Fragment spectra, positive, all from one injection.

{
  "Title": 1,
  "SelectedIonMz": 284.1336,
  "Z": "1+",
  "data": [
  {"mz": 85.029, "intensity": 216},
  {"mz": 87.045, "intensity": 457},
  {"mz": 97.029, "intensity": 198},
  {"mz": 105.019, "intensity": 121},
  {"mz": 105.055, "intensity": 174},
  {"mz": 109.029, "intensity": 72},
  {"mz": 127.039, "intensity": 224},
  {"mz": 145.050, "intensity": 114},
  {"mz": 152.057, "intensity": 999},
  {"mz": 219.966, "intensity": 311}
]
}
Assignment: C10H22NO8+; most likely C10H18O8 as [M+NH4]+. No structure assigned. A better scan would help confirm this. Elutes at 42 s.
Peak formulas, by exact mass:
- 145.050 C6H9O4+ loss of C4H13NO4
- 127.039 C6H7O3+ loss of C4H15NO5
- 109.029 C6H5O2+ loss of C4H17NO6
- 105.055 C4H9O3+ loss of C6H13NO5
- 105.019 C3H5O4+ loss of C7H17NO4
- 97.029 C5H5O2+ loss of C5H17NO6
- 87.045 C4H7O2+ loss of C6H15NO6
- 85.029 C4H5O2+ loss of C6H17NO6

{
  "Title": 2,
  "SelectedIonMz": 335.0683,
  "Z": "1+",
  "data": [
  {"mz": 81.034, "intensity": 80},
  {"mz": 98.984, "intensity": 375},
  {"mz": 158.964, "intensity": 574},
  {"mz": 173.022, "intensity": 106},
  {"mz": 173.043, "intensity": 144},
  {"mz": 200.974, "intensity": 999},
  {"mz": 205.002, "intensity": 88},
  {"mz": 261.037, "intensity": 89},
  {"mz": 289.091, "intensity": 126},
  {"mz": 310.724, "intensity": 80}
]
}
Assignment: Likely metal adduct ion. Elutes at 44 s.

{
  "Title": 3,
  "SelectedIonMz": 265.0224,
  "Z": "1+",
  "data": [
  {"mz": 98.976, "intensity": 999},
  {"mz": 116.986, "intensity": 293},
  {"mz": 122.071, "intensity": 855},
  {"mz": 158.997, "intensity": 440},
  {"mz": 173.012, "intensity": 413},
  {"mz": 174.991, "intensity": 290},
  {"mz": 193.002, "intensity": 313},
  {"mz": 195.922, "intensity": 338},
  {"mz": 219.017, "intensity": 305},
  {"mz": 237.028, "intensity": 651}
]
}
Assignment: Likely calcium adduct ion: CaC7H13O8+. Elutes at 42 s.

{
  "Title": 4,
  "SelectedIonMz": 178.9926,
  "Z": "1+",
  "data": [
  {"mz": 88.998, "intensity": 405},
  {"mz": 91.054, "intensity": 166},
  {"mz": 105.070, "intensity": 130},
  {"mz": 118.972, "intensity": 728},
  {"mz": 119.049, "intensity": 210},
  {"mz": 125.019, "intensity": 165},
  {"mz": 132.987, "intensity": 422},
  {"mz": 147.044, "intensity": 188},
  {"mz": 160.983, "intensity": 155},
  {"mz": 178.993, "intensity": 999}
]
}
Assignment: Losses from the precursor: H2O to 160.983, CH2O2 to 132.987, C2H4O2 to 118.972. Elutes at 43 s.

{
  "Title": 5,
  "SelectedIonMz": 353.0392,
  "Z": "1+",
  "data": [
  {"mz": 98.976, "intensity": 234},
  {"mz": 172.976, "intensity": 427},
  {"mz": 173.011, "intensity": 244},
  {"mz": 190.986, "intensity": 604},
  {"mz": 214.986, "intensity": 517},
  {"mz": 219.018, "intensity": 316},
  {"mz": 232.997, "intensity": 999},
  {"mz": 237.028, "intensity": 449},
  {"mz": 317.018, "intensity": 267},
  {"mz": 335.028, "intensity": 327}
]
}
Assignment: Likely metal adduct ion. Elutes at 42 s.

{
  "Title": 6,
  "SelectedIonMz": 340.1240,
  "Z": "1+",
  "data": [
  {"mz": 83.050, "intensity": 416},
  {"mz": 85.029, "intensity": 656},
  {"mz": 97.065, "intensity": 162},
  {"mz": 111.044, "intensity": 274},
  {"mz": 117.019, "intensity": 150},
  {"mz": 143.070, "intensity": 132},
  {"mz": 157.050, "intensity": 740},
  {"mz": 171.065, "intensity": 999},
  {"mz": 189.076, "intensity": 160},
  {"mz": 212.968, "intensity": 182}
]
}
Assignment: C12H22NO10+; most likely C12H18O10 as [M+NH4]+. No structure assigned. Elutes at 43 s.
Peak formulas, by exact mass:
- 189.076 C8H13O5+ loss of C4H9NO5
- 171.065 C8H11O4+ loss of C4H11NO6
- 157.050 C7H9O4+ loss of C5H13NO6
- 143.070 C7H11O3+ loss of C5H11NO7
- 117.019 C4H5O4+
- 111.044 C6H7O2+
- 97.065 C6H9O+
- 85.029 C4H5O2+
- 83.050 C5H7O+
Chance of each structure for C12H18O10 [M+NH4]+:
- 17% Lepidimoic acid, CC1OC(O)C(OC2OC(C(=O)O)=CC(O)C2O)C(O)C1O
- 3% CC(O)C(O)C(O)C(C=O)OC1OC(C(=O)O)=CC(O)C1O
- 80% other

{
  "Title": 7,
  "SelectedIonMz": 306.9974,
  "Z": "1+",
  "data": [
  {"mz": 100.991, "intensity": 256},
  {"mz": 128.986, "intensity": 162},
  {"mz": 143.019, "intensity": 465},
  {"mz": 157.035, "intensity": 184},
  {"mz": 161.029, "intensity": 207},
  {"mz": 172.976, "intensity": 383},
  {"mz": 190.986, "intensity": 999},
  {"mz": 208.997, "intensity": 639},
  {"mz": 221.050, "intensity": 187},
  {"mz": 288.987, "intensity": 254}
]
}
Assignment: Likely calcium adduct ion: CaC8H11O10+. A better scan would help confirm this. Elutes at 44 s.

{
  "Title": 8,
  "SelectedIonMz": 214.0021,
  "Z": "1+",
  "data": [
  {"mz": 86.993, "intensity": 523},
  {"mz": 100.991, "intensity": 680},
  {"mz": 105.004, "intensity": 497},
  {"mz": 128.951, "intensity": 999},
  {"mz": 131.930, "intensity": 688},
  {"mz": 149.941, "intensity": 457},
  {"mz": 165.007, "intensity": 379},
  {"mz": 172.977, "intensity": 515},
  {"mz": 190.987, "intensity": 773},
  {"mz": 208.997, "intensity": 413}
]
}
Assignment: Likely inorganic or metal-containing ion. Elutes at 43 s.

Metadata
Organism: Stachytarpheta cayennensis
Acquired on: Q Exactive
Material: plant
Extract: methanol-water (4:1)
Latitude and longitude as deposited: 21.63 N, 158.05 W
Method: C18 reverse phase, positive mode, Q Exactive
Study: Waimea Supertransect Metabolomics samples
